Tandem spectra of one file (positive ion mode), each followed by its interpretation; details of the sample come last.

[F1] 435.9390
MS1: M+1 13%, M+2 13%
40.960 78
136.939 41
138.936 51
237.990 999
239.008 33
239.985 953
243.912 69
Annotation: Likely inorganic or metal-containing ion. Confidence 0.80. Retention time: 4.8 min.

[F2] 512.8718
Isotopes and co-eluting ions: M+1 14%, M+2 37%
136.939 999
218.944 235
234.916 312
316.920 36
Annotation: Likely inorganic or metal-containing ion. This scan alone may not settle the call. Confidence 0.78. Retention time: 4.8 min.

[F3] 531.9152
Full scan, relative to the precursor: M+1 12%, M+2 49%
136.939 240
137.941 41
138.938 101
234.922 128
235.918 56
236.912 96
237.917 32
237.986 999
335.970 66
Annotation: Likely inorganic or metal-containing ion. Confidence 0.80. Retention time: 4.8 min.

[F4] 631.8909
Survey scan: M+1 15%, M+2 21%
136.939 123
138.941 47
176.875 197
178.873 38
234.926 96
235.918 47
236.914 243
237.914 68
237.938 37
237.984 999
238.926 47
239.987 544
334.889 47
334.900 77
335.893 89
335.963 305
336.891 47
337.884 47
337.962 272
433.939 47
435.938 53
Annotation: Likely inorganic or metal-containing ion. Confidence 0.80. Retention time: 4.8 min.

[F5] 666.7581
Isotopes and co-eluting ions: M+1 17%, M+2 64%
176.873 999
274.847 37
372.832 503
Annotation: Likely inorganic or metal-containing ion. Confidence 0.80. Retention time: 4.8 min.

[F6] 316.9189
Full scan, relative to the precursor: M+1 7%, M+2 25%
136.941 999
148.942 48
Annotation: Reads as salt cluster ion (C4H9O8PNaK2+). Confidence 0.94. Retention time: 4.8 min.

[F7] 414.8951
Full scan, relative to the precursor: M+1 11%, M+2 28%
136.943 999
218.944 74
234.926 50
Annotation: Likely inorganic or metal-containing ion. Confidence 0.80. Retention time: 4.8 min.

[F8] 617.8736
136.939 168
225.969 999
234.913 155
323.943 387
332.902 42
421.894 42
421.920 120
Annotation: Likely inorganic or metal-containing ion. This scan alone may not settle the call. Confidence 0.78. Retention time: 4.8 min.

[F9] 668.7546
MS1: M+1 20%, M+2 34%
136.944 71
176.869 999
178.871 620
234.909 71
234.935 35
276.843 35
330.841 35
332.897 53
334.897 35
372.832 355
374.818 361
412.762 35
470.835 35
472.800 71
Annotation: Likely inorganic or metal-containing ion. Confidence 0.65. Retention time: 4.8 min.

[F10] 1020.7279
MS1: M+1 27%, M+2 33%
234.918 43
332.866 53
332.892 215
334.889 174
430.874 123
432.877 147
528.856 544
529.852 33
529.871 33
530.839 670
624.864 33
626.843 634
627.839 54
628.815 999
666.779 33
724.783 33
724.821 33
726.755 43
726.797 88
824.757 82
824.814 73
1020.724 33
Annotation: Reads as salt cluster ion (C11H6O20F15P2Na6K2+). This scan alone may not settle the call. Confidence 0.73. Retention time: 4.8 min.

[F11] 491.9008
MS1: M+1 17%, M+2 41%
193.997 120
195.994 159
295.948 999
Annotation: Likely inorganic or metal-containing ion. Confidence 0.80. Retention time: 4.9 min.

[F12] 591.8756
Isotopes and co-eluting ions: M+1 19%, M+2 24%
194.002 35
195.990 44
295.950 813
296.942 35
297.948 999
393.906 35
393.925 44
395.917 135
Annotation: Likely inorganic or metal-containing ion. Confidence 0.80. Retention time: 4.9 min.

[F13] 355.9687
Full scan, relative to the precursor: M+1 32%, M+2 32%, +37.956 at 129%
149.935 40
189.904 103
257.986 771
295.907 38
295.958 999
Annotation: Likely inorganic or metal-containing ion. This scan alone may not settle the call. Confidence 0.78. Retention time: 4.9 min.

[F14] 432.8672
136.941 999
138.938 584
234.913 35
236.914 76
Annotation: Likely inorganic or metal-containing ion. Confidence 0.80. Retention time: 4.9 min.

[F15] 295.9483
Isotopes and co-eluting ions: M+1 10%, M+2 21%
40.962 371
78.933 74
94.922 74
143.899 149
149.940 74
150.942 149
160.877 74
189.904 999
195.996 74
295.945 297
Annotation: Likely inorganic or metal-containing ion. This scan alone may not settle the call. Confidence 0.78. Retention time: 4.9 min.

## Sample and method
Source: Homo sapiens
MS platform: ABI Sciex 6600 TripleTOF
Run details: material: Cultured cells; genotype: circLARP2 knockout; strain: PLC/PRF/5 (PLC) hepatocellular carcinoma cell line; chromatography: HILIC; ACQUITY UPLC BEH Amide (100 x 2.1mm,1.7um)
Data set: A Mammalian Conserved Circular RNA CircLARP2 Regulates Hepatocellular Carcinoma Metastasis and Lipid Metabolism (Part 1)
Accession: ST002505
